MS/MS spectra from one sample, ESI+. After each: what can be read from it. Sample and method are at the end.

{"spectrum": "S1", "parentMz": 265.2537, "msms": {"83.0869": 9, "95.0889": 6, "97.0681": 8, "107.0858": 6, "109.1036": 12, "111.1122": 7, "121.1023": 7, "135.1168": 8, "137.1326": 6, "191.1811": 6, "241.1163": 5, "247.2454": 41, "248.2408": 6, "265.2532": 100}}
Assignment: Ion formula C18H33O+; adduct and structure open. tR 455 s.

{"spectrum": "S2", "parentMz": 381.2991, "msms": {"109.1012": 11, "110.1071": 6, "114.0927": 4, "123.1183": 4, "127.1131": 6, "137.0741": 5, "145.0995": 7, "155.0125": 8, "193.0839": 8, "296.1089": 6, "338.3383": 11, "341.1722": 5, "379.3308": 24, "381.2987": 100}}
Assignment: Tentative composition C23H41O4+. This scan alone may not settle the call. tR 460 s.

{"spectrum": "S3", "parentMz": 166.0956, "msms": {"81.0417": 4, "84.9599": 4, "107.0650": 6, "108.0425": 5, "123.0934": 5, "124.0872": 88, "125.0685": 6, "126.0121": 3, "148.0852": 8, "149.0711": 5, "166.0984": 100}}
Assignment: Ranked ion formulas (unconfirmed): C6H13N3NaO+ (score 0.44, explains 64%). tR 460 s.

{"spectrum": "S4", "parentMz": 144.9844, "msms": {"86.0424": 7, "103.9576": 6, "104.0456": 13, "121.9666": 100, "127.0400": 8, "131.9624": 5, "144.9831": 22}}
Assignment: Tentative composition C5H2N2NaS+. Some main peaks are unassigned, so the spectrum may be mixed. tR 464 s.

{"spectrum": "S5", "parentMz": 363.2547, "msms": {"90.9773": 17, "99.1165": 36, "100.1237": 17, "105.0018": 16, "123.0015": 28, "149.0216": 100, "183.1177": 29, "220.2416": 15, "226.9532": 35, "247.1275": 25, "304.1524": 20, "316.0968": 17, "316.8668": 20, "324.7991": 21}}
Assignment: Tentative composition C22H35O4+. This scan alone may not settle the call. Some main peaks are unassigned, so the spectrum may be mixed. tR 465 s.

{"spectrum": "S6", "parentMz": 247.1653, "msms": {"124.0872": [100, "C6H10N3+"], "125.0920": 14, "126.1372": 4, "148.0893": 8, "156.9995": 5, "165.1110": 7, "171.0757": 5, "200.8664": 9, "201.1014": 5, "212.1559": 7, "215.0238": 7, "247.1678": [5, "precursor"]}}
Assignment: Ion formula C12H19N6+; adduct and structure open. This scan alone may not settle the call. (p = 0.95). tR 466 s.

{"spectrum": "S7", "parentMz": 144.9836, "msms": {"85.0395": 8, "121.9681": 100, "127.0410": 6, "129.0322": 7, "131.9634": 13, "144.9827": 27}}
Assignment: Tentative composition C5H2N2NaS+. This scan alone may not settle the call. Some main peaks are unassigned, so the spectrum may be mixed. tR 470 s.

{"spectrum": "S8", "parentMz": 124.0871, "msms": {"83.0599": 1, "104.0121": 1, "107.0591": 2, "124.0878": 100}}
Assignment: Ion formula C6H10N3+; adduct and structure open. This scan alone may not settle the call. tR 471 s.

{"spectrum": "S9", "parentMz": 166.0966, "msms": {"95.0520": 7, "107.0558": 4, "124.0671": 5, "124.0874": [77, "C6H10N3+ loss of C2H2O"], "125.0846": 20, "126.0681": 5, "148.0931": 12, "149.1059": 4, "151.0143": 4, "166.0983": [100, "precursor"]}}
Assignment: Ion C8H12N3O+, likely [M+H]+ of C8H11N3O; structure open. This scan alone may not settle the call. (p = 0.85). tR 471 s.
Ranked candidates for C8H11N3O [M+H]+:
  N-(4,6-dimethylpyrimidin-2-yl)acetamide, CC(=O)Nc1nc(C)cc(C)n1, p=0.15
  none of these, p=0.85

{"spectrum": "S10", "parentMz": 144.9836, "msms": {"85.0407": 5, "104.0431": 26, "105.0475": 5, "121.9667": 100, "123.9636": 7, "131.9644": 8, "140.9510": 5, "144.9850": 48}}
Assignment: Ion formula C5H2N2NaS+; adduct and structure open. This scan alone may not settle the call. Some main peaks are unassigned, so the spectrum may be mixed. tR 478 s.

{"spectrum": "S11", "parentMz": 247.1635, "msms": {"117.0691": [9, "C9H9+"], "122.0650": 6, "124.0873": 100, "125.0658": 7, "164.0851": 10, "165.0900": 9, "165.1128": [11, "C7H17O4+ loss of C4H6N2"], "166.1153": 9, "205.1016": 8, "206.1409": 10, "221.1506": [8, "C9H21N2O4+ loss of C2H2"]}}
Assignment: Tentative composition C11H23N2O4+. This scan alone may not settle the call. (p = 0.74). tR 480 s.

{"spectrum": "S12", "parentMz": 166.0967, "msms": {"79.0533": [3, "C6H7+ loss of C2H5N3O"], "83.0580": 3, "84.0446": [3, "C4H6NO+ loss of C4H6N2"], "107.0595": [4, "C6H7N2+ loss of C2H5NO"], "123.0658": 2, "124.0873": [56, "C6H10N3+ loss of C2H2O"], "125.0708": [7, "C6H9N2O+ loss of C2H3N"], "125.0844": 8, "138.1461": 4, "148.0904": 3, "149.0807": 2, "164.1179": 2, "166.0979": [100, "precursor"]}}
Assignment: Ion C8H12N3O+, likely [M+H]+ of C8H11N3O; structure open. (p = 0.87). tR 480 s.
Ranked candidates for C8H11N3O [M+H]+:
  N-(2,5-dimethylpyrimidin-4-yl)acetamide, CC(=O)Nc1nc(C)ncc1C (in silico), p=0.09
  CC(=O)Nc1cnc(C)nc1C (in silico), p=0.04
  CC(=O)Nc1nc(C)cnc1C (in silico), p=0.04
  none of these, p=0.83

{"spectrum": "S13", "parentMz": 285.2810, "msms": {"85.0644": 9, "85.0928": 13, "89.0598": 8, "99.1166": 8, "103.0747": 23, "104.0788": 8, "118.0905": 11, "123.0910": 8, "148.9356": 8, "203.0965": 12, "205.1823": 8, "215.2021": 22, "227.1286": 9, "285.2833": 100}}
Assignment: Small ions: 89.0598 C4H9O2+. tR 482 s.

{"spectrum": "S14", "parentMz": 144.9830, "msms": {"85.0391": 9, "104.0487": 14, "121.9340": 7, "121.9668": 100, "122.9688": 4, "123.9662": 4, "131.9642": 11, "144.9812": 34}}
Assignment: Tentative composition C5H2N2NaS+. This scan alone may not settle the call. Some main peaks are unassigned, so the spectrum may be mixed. tR 485 s.

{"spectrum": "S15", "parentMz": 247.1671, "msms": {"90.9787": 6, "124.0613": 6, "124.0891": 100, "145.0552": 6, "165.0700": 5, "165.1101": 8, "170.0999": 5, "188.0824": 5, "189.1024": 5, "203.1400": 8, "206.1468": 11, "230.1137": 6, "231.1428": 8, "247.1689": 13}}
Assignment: Ion formula C12H19N6+; adduct and structure open. This scan alone may not settle the call. Some main peaks are unassigned, so the spectrum may be mixed. tR 485 s.

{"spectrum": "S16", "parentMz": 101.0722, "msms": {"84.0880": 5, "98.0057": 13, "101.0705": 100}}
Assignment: Tentative composition C4H9N2O+. tR 486 s.

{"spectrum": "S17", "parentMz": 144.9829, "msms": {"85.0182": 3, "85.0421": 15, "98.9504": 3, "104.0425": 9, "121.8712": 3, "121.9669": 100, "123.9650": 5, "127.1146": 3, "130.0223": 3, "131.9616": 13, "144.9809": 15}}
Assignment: Likely inorganic or metal-containing ion. (p = 0.80). tR 486 s.

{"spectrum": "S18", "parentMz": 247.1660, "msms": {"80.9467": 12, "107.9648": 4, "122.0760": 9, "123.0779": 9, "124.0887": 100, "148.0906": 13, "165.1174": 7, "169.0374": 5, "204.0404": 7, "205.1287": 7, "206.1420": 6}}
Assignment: Ion formula C12H19N6+; adduct and structure open. This scan alone may not settle the call. Some main peaks are unassigned, so the spectrum may be mixed. tR 486 s.

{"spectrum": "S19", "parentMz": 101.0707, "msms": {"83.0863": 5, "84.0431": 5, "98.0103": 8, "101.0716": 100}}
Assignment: Ion formula C4H9N2O+; adduct and structure open. This scan alone may not settle the call. tR 488 s.

{"spectrum": "S20", "parentMz": 247.1703, "msms": {"107.0601": 4, "107.9670": 4, "124.0291": 6, "124.0884": 100, "145.0437": 6, "148.0904": 7, "160.1005": 4, "175.0985": 4, "205.0818": 4, "229.0895": 4, "231.1395": [4, "C15H19O2+ loss of CH4"], "245.1555": 5}}
Assignment: Tentative composition C16H23O2+. (p = 0.74). tR 490 s.

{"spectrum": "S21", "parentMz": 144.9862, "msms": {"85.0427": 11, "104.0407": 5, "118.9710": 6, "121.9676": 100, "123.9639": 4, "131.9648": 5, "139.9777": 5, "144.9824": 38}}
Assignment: Likely inorganic or metal-containing ion. This scan alone may not settle the call. (p = 0.58). tR 491 s.

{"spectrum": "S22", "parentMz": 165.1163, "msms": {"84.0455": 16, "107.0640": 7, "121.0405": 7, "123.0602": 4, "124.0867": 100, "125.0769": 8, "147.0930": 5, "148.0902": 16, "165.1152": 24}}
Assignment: Precursor loses NH3 to 148.0902. tR 494 s.

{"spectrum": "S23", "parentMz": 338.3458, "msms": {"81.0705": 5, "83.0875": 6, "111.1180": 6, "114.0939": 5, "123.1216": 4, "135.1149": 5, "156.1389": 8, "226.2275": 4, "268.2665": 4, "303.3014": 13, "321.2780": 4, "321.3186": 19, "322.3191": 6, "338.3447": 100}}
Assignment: Precursor loses NH3 to 321.3186. Small ions: 111.1180 C8H15+, 81.0705 C6H9+. tR 495 s.

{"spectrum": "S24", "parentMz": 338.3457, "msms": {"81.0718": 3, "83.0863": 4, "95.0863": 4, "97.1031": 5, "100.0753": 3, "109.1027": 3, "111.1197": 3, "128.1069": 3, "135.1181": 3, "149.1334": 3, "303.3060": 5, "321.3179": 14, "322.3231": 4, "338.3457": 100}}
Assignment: Small ions: 135.1181 C10H15+, 95.0863 C7H11+, 83.0863 C6H11+. tR 496 s.

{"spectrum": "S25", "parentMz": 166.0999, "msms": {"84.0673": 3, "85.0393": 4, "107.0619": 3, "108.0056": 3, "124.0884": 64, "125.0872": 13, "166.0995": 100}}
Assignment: Precursor loses C2H2O to 124.0884. tR 498 s.

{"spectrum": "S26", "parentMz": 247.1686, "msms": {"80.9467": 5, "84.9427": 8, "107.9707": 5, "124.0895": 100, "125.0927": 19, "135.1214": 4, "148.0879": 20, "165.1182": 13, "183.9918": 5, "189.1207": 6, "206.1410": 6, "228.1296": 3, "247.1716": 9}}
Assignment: Tentative composition C12H19N6+. This scan alone may not settle the call. Some main peaks are unassigned, so the spectrum may be mixed. tR 500 s.

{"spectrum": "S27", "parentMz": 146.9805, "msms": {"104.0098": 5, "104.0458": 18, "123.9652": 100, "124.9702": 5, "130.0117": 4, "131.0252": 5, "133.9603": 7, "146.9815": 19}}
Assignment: Likely inorganic or metal-containing ion. (p = 0.80). tR 504 s.

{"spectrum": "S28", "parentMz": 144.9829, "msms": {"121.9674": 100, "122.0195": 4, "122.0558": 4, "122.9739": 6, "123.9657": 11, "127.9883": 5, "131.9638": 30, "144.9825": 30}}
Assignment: Likely inorganic or metal-containing ion. (p = 0.80). tR 505 s.

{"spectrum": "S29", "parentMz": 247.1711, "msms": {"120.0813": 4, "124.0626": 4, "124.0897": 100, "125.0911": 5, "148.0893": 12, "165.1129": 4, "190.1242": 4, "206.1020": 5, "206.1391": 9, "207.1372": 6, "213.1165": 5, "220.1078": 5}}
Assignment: Tentative composition C16H23O2+. This scan alone may not settle the call. tR 507 s.

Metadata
Species: Homo sapiens
Instrument: impact
Sample: time: day 24; extract: ethanol-water (9:1); material: feces; method: C18 reverse phase, ESI positive, Maxis Impact HD; clinical group: healthy
Data set: Malawi Legume Study
